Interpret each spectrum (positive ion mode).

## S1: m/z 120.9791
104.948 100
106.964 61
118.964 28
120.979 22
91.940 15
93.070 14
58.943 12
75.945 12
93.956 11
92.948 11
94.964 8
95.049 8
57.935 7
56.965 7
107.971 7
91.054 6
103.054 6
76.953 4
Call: Likely inorganic or metal-containing ion. Estimated probability 0.80. tR 1510 s.

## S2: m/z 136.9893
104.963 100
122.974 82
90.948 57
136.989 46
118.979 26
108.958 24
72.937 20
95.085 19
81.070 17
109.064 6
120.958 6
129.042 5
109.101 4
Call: Likely inorganic or metal-containing ion. Estimated probability 0.80. tR 1512 s.

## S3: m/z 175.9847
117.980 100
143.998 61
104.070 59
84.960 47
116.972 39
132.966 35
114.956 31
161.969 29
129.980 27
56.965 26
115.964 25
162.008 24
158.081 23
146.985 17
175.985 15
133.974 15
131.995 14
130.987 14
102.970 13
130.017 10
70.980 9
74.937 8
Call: Likely inorganic or metal-containing ion. Estimated probability 0.80. tR 1511 s.

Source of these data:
Mass spectrometer: Q Exactive HF
Sample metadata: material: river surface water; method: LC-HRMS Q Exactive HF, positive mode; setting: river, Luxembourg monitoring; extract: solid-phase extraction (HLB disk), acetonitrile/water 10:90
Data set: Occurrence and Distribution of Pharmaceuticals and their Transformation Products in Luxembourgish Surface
